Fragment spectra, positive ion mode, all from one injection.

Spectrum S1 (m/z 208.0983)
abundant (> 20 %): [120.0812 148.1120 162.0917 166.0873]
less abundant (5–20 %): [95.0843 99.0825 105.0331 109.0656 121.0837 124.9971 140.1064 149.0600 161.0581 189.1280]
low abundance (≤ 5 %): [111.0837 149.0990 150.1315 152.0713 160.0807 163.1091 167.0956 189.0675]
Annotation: Likely N-acetylphenylalanine, CC(=O)NC(Cc1ccccc1)C(=O)O (C11H13NO3, [M+H]+). Class: Carboxylic acids and derivatives. Estimated probability 0.76. Retention time: 173 s.
Peak formulas, by exact mass: 166.0873 C9H12NO2+ | 162.0917 C10H12NO+ | 152.0713 C8H10NO2+ | 149.0600 C9H9O2+ (*C(Cc1ccccc1)C(=O)O) | 120.0812 C8H10N+ phenylalanine immonium | 109.0656 C7H9O+
Possible structures for C11H13NO3 [M+H]+ (probability): 0.76 N-acetylphenylalanine, CC(=O)NC(Cc1ccccc1)C(=O)O | 0.04 4-benzyl-2-(hydroxymethyl)-1,3-oxazolidin-5-one, O=C1OC(CO)NC1Cc1ccccc1 | 0.20 none of these

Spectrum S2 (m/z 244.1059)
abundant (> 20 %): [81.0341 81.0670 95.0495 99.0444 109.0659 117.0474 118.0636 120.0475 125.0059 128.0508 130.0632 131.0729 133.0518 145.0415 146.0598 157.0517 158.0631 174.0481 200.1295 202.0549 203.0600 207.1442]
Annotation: Ion formula probably C11H15N3NaO2+. This ion alone may not settle the call. Retention time: 170 s.

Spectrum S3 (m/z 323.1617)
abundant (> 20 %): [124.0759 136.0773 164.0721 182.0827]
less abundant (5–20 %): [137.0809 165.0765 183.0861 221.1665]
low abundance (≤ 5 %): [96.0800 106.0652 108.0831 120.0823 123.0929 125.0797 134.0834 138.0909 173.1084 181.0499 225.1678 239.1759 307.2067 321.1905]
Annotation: Ion formula probably C16H23N2O5+. Estimated probability 0.51. Retention time: 170 s.
Peak formulas, by exact mass: 239.1759 C13H23N2O2+ | 221.1665 C13H21N2O+ | 182.0827 C9H12NO3+ | 181.0499 C9H9O4+ | 164.0721 C9H10NO2+ | 136.0773 C8H10NO+ | 124.0759 C7H10NO+

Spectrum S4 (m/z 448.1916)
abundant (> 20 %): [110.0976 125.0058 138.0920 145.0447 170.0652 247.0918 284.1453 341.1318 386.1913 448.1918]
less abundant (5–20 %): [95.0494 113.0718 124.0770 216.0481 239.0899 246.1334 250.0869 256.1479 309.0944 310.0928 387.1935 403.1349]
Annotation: Ion formula probably C22H30N3O5S+. Estimated probability 0.78. Retention time: 162 s.
Peak formulas, by exact mass: 448.1918 C22H30N3O5S+ (precursor) | 403.1349 C20H23N2O5S+ | 386.1913 C21H28N3O2S+ | 247.0918 C13H15N2OS+ | 246.1334 C15H20NS+ | 239.0899 C16H15S+ | 216.0481 C12H10NOS+ | 170.0652 C8H12NOS+ | 145.0447 C5H9N2OS+ | 138.0920 C8H12NO+ | 125.0058 C6H5OS+ | 124.0770 C7H10NO+ | 113.0718 C5H9N2O+ | 110.0976 C7H12N+ | 95.0494 C6H7O+

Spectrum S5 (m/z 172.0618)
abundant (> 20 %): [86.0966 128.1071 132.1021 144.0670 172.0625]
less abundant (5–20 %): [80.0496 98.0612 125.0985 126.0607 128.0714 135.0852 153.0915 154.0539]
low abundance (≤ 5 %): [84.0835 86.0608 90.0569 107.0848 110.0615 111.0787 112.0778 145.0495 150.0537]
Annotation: Ion formula C7H10NO4+; adduct and structure open. A better scan would help confirm this. Much of the strong signal is not assigned to this ion. Retention time: 169 s.

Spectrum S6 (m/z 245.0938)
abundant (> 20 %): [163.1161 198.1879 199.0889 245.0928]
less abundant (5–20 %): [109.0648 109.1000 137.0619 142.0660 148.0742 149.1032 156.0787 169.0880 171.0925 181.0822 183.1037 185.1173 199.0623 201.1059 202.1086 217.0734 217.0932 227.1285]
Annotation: Likely formula C13H12N2O3 ([M+H]+, ion C13H13N2O3+). Retention time: 182 s.

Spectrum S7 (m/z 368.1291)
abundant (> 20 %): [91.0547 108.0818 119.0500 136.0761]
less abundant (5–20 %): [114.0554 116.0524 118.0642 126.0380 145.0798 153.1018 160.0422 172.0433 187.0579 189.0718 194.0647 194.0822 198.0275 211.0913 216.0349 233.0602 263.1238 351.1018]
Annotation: Likely formula C16H21N3O5S ([M+H]+, ion C16H22N3O5S+). Estimated probability 0.76. Retention time: 165 s.
Peak formulas, by exact mass: 351.1018 C16H19N2O5S+ | 263.1238 C14H19N2OS+ | 233.0602 C8H13N2O4S+ | 216.0349 C8H10NO4S+ | 211.0913 C10H15N2OS+ | 194.0822 C10H12NO3+ | 194.0647 C10H12NOS+ | 187.0579 C12H11S+ | 172.0433 C7H10NO2S+ | 145.0798 C6H13N2S+ | 136.0761 C8H10NO+ | 126.0380 C6H8NS+ | 119.0500 C8H7O+ | 114.0554 C5H8NO2+ | 108.0818 C7H10N+ | 91.0547 C7H7+
Possible structures for C16H21N3O5S [M+H]+ (probability): 0.12 CC1=C(C(=O)O)NC(C(NC(=O)C(N)C2=CCC=CC2)C(=O)O)SC1 | 0.05 CC1(C)C(C(=O)O)N2C(=O)C(NC(=O)C(N)C3=CCC=CC3)C2S1=O (in silico) | 0.03 CC1(O)CSC2C(NC(=O)C(N)C3=CCC=CC3)C(=O)N2C1C(=O)O | 0.80 none of these

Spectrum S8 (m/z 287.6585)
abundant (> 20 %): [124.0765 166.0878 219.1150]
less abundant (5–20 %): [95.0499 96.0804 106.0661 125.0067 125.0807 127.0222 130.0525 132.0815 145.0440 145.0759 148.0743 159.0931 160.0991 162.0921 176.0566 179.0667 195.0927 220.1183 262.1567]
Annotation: Formula: undetermined. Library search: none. Retention time: 167 s.

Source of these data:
Source: Homo sapiens
Acquired on: maXis
Preparation in this study: Stool extracted with ethanol/methanol, injected in 50% MeOH, C18 reversed-phase UHPLC, Bruker maXis Impact, positive-mode LC-MS/MS.
Material: stool
Clinical group: rotavirus vaccine non-responder
Recent antibiotic use: <1 week
Extract: ethanol extraction
Project: CMI - UVA Fecal Metabolomics 10.11.2018
